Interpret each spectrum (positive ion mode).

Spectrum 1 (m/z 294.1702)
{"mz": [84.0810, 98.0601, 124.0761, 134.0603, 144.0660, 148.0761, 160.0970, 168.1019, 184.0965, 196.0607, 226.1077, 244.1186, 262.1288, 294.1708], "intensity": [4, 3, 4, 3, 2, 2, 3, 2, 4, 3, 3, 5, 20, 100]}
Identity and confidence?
Best ion formula, uncertain: C16H24NO4+. This scan alone may not settle the call. RT = 79 s.
Peak formulas, by exact mass: 84.0810 = C5H10N+; 98.0601 = C5H8NO+; 124.0761 = C7H10NO+; 134.0603 = C8H8NO+; 144.0660 = C6H10NO3+; 148.0761 = C9H10NO+; 160.0970 = C7H14NO3+; 168.1019 = C9H14NO2+; 184.0965 = C9H14NO3+; 196.0607 = C9H10NO4+; 226.1077 = C11H16NO4+; 294.1708 = C16H24NO4+ (precursor)

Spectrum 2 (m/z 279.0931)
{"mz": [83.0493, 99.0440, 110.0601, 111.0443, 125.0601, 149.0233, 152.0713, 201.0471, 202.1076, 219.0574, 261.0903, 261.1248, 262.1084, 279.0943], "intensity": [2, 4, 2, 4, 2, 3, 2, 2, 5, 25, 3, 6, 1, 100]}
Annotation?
Best ion formula, uncertain: C18H16OP+. RT = 84 s

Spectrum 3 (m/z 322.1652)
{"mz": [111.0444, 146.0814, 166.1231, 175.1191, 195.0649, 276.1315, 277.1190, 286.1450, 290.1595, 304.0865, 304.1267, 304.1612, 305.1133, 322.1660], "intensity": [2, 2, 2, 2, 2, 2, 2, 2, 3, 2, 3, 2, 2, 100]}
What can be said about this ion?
Best ion formula, uncertain: C17H24NO5+. RT = 86 s.
Peak formulas, by exact mass: 111.0444 = C6H7O2+; 146.0814 = C6H12NO3+; 166.1231 = C10H16NO+; 195.0649 = C10H11O4+; 286.1450 = C17H20NO3+; 322.1660 = C17H24NO5+ (precursor)

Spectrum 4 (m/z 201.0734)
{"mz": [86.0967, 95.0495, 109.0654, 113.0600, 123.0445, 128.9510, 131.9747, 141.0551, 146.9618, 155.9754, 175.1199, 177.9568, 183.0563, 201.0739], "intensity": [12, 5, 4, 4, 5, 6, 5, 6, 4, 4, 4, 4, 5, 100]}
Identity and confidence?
Not annotated. RT = 87 s

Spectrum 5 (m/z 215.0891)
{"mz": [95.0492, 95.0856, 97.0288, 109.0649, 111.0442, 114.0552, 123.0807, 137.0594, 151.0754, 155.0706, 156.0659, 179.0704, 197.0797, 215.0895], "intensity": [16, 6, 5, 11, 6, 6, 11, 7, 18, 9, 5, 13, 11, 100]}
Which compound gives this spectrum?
Losses from the precursor: H2O to 197.0797. Low-mass fragments fit 156.0659 C7H10NO3+. RT = 90 s

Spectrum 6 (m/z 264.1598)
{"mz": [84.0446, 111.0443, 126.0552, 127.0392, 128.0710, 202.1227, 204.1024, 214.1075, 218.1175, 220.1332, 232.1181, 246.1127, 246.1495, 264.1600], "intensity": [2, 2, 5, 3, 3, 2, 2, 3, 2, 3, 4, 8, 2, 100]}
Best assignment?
Best ion formula, uncertain: C15H22NO3+. RT = 94 s.
Peak formulas, by exact mass: 84.0446 = C4H6NO+; 111.0443 = C6H7O2+; 126.0552 = C6H8NO2+; 127.0392 = C6H7O3+; 128.0710 = C6H10NO2+; 202.1227 = C13H16NO+; 204.1024 = C12H14NO2+; 218.1175 = C13H16NO2+; 220.1332 = C13H18NO2+; 246.1495 = C15H20NO2+; 264.1600 = C15H22NO3+ (precursor)

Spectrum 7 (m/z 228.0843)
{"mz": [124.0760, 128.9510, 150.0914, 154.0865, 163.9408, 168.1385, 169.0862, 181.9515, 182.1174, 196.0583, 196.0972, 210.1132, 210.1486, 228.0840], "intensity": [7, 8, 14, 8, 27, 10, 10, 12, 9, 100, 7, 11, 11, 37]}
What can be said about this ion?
Ion C8H15NNaO5+, likely [M+Na]+ of C8H15NO5; structure open. RT = 97 s.
Peak formulas, by exact mass: 124.0760 = C7H10NO+; 154.0865 = C8H12NO2+; 196.0583 = C7H11NNaO4+; 228.0840 = C8H15NNaO5+ (precursor)

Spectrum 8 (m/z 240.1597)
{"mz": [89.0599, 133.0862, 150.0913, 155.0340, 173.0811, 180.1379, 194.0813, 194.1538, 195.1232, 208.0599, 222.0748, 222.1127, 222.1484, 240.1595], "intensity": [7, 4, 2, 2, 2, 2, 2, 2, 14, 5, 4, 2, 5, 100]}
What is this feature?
Best ion formula, uncertain: C13H22NO3+. This scan alone may not settle the call. RT = 99 s

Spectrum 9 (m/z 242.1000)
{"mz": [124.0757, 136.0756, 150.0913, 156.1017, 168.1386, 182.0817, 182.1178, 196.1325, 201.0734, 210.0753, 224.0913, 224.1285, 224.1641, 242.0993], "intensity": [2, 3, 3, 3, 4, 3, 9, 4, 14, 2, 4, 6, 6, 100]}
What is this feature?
Best ion formula, uncertain: C9H17NNaO5+. This scan alone may not settle the call. RT = 100 s

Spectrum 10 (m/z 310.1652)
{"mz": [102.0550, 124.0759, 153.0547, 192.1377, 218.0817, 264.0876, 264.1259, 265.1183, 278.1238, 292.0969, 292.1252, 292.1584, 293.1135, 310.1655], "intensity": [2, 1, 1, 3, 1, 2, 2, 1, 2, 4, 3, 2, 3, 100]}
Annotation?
Best ion formula, uncertain: C16H24NO5+. This scan alone may not settle the call. RT = 102 s

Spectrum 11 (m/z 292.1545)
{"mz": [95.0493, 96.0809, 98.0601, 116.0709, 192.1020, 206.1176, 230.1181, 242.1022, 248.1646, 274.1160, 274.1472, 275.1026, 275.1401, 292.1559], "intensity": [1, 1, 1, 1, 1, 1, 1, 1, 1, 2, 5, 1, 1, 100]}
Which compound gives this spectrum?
Best ion formula, uncertain: C16H22NO4+. RT = 107 s.
Peak formulas, by exact mass: 95.0493 = C6H7O+; 96.0809 = C6H10N+; 98.0601 = C5H8NO+; 116.0709 = C5H10NO2+; 192.1020 = C11H14NO2+; 206.1176 = C12H16NO2+; 230.1181 = C14H16NO2+; 248.1646 = C15H22NO2+; 292.1559 = C16H22NO4+ (precursor)

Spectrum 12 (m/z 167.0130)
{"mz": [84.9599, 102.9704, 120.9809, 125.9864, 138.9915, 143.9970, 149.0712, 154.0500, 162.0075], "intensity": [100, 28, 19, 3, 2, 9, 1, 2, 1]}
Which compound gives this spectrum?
Reads as inorganic or metal-containing ion. RT = 108 s

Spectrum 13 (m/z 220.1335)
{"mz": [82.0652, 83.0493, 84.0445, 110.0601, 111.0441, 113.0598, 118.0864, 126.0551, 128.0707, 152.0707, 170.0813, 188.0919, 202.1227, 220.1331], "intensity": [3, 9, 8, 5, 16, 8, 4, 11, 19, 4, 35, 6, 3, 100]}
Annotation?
Ion C13H18NO2+, likely [M+H]+ of C13H17NO2; structure open. RT = 109 s.
Peak formulas, by exact mass: 82.0652 = C5H8N+; 83.0493 = C5H7O+; 84.0445 = C4H6NO+; 110.0601 = C6H8NO+; 111.0441 = C6H7O2+; 113.0598 = C6H9O2+; 118.0864 = C5H12NO2+; 126.0551 = C6H8NO2+; 128.0707 = C6H10NO2+; 152.0707 = C8H10NO2+; 202.1227 = C13H16NO+; 220.1331 = C13H18NO2+ (precursor)

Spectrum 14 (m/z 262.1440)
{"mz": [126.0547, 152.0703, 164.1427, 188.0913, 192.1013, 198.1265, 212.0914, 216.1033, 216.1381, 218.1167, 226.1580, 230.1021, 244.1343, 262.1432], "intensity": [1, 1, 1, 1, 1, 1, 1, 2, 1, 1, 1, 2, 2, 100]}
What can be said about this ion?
Ion C15H20NO3+, likely [M+H]+ of C15H19NO3; structure open. RT = 112 s.
Possible structures for C15H19NO3 [M+H]+ (probability): CC1=C2C3OC(=O)C(C)C3CCC2(C)C=CC1=NO: 0.20; other: 0.80
Peak formulas, by exact mass: 126.0547 = C6H8NO2+; 152.0703 = C8H10NO2+; 164.1427 = C11H18N+; 192.1013 = C11H14NO2+; 216.1381 = C14H18NO+; 244.1343 = C15H18NO2+; 262.1432 = C15H20NO3+ (precursor)

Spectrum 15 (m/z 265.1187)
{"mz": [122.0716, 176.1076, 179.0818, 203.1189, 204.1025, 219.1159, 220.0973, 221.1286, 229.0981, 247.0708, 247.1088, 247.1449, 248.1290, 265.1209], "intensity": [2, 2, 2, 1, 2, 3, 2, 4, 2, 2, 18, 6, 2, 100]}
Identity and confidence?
Losses from the precursor: H2O to 247.1088, 2 H2O to 229.0981, CO2 to 221.1286. Low-mass fragments fit 122.0716 C6H8N3+. RT = 112 s

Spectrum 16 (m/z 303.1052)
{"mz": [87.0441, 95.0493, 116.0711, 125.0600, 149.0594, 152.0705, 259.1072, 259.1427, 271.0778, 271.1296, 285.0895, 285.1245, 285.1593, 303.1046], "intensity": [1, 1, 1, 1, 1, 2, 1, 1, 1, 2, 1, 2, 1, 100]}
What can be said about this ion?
The ion is C11H20NaO8+. This scan alone may not settle the call. RT = 113 s

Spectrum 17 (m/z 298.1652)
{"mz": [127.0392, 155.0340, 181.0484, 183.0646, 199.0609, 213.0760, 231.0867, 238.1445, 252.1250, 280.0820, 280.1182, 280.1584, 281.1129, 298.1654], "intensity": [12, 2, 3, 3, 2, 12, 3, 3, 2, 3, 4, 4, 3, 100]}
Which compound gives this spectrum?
Best ion formula, uncertain: C15H24NO5+. RT = 116 s.
Peak formulas, by exact mass: 127.0392 = C6H7O3+; 155.0340 = C7H7O4+; 183.0646 = C9H11O4+; 199.0609 = C9H11O5+; 213.0760 = C10H13O5+; 238.1445 = C13H20NO3+; 298.1654 = C15H24NO5+ (precursor)

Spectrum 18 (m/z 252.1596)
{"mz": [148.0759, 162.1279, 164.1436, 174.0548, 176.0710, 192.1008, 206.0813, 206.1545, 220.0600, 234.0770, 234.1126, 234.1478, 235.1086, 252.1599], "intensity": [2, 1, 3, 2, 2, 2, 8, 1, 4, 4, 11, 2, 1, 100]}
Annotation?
Best ion formula, uncertain: C14H22NO3+. RT = 117 s

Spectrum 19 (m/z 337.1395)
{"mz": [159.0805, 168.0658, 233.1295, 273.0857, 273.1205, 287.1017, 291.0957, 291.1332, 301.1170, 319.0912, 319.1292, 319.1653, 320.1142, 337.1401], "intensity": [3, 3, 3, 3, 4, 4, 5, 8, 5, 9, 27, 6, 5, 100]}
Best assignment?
Ion C16H21N2O6+, likely [M+H]+ of C16H20N2O6; structure open. RT = 117 s.
Peak formulas, by exact mass: 159.0805 = C11H11O+; 168.0658 = C8H10NO3+; 233.1295 = C13H17N2O2+; 273.1205 = C12H19NO6+•; 319.1292 = C16H19N2O5+; 320.1142 = C16H18NO6+; 337.1401 = C16H21N2O6+ (precursor)

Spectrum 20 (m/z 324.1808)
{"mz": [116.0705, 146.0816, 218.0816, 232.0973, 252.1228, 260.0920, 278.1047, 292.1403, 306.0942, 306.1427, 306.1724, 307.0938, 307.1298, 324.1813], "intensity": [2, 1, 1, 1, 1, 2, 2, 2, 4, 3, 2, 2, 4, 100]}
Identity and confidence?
Best ion formula, uncertain: C17H26NO5+. This scan alone may not settle the call. RT = 118 s

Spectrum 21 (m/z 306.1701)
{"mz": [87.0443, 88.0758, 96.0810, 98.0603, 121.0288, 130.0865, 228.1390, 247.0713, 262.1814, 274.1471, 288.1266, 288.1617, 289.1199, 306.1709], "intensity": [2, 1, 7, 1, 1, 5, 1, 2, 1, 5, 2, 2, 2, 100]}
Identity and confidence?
Ion C17H24NO4+, likely [M+H]+ of C17H23NO4; structure open. RT = 121 s.
Possible structures for C17H23NO4 [M+H]+ (probability): COC1CC=C2CCN3CCCC4(O)COC(=O)C=C4C23C1: 0.09; COC1CC=C2CCN3CCCC4(CO)OC(=O)C=C4C23C1: 0.05; other: 0.86
Peak formulas, by exact mass: 87.0443 = C4H7O2+; 88.0758 = C4H10NO+; 96.0810 = C6H10N+; 98.0603 = C5H8NO+; 121.0288 = C7H5O2+; 130.0865 = C6H12NO2+; 228.1390 = C15H18NO+; 262.1814 = C16H24NO2+; 306.1709 = C17H24NO4+ (precursor)

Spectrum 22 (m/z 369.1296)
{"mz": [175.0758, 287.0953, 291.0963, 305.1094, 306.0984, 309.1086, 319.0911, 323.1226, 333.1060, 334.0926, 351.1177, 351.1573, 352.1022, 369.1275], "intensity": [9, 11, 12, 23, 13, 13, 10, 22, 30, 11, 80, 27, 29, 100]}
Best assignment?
Losses from the precursor: NH3 to 352.1022, H2O + NH3 to 334.0926, C2H4O2 to 309.1086. RT = 122 s

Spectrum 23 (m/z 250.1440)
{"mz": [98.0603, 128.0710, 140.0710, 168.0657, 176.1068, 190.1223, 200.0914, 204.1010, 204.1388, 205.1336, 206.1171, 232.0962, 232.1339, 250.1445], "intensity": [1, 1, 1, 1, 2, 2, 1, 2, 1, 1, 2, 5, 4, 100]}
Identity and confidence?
The ion is C14H20NO3+. RT = 123 s.
Peak formulas, by exact mass: 98.0603 = C5H8NO+; 128.0710 = C6H10NO2+; 140.0710 = C7H10NO2+; 168.0657 = C8H10NO3+; 176.1068 = C11H14NO+; 190.1223 = C12H16NO+; 204.1388 = C13H18NO+; 206.1171 = C12H16NO2+; 232.1339 = C14H18NO2+; 250.1445 = C14H20NO3+ (precursor)

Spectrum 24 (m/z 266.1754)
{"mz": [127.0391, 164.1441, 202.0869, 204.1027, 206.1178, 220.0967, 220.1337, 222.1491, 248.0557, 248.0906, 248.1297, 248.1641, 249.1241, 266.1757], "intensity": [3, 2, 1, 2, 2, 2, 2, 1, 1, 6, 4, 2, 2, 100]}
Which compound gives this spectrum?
Best ion formula, uncertain: C15H24NO3+. RT = 125 s.
Peak formulas, by exact mass: 127.0391 = C6H7O3+; 164.1441 = C11H18N+; 204.1027 = C12H14NO2+; 206.1178 = C12H16NO2+; 220.1337 = C13H18NO2+; 222.1491 = C13H20NO2+; 248.1641 = C15H22NO2+; 266.1757 = C15H24NO3+ (precursor)

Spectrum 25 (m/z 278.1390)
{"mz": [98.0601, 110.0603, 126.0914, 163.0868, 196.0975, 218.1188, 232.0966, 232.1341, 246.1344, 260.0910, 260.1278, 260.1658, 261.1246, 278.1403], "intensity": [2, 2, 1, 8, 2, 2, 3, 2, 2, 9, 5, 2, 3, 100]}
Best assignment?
Ion C15H20NO4+, likely [M+H]+ of C15H19NO4; structure open. RT = 128 s.
Peak formulas, by exact mass: 98.0601 = C5H8NO+; 110.0603 = C6H8NO+; 126.0914 = C7H12NO+; 196.0975 = C10H14NO3+; 218.1188 = C13H16NO2+; 232.0966 = C13H14NO3+; 232.1341 = C14H18NO2+; 260.1278 = C15H18NO3+; 278.1403 = C15H20NO4+ (precursor)

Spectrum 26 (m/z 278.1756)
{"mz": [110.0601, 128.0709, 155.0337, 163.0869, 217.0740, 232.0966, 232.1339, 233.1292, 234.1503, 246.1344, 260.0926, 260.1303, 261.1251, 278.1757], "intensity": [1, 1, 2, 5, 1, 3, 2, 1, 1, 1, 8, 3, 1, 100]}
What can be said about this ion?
The ion is C16H24NO3+. This scan alone may not settle the call. RT = 129 s

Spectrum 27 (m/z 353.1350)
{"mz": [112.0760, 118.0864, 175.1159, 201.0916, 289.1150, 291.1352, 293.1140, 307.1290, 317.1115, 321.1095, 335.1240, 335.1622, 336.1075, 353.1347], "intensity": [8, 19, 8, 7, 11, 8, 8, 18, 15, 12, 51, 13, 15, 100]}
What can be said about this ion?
Best ion formula, uncertain: C16H21N2O7+. RT = 129 s.
Peak formulas, by exact mass: 112.0760 = C6H10NO+; 118.0864 = C5H12NO2+; 201.0916 = C13H13O2+; 291.1352 = C15H19N2O4+; 293.1140 = C14H17N2O5+; 307.1290 = C15H19N2O5+; 321.1095 = C15H17N2O6+; 335.1240 = C16H19N2O6+; 336.1075 = C16H18NO7+; 353.1347 = C16H21N2O7+ (precursor)

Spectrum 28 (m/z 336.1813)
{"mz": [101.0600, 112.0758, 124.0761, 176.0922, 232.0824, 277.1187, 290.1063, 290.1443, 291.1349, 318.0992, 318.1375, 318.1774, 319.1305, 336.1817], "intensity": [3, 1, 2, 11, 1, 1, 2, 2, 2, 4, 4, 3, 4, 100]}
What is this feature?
Best ion formula, uncertain: C18H26NO5+. This scan alone may not settle the call. RT = 135 s.
Peak formulas, by exact mass: 101.0600 = C5H9O2+; 112.0758 = C6H10NO+; 124.0761 = C7H10NO+; 176.0922 = C7H14NO4+; 336.1817 = C18H26NO5+ (precursor)

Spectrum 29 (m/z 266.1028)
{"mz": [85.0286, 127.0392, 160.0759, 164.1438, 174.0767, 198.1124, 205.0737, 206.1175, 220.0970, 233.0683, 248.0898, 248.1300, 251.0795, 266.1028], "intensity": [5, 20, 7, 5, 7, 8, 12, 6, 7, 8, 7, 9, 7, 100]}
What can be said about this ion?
Best ion formula, uncertain: C13H16NO5+. RT = 141 s.
Peak formulas, by exact mass: 85.0286 = C4H5O2+; 127.0392 = C6H7O3+; 160.0759 = C10H10NO+; 174.0767 = C7H12NO4+; 205.0737 = C11H11NO3+•; 220.0970 = C12H14NO3+; 233.0683 = C12H11NO4+•; 251.0795 = C12H13NO5+•; 266.1028 = C13H16NO5+ (precursor)

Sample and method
Source given for the study: environmental samples
Mass spectrometer: Q Exactive
Material: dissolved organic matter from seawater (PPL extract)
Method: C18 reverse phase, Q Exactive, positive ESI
Extract: solid phase extraction (PPL), methanol
Study: Lab ETNP 2017 and 2018
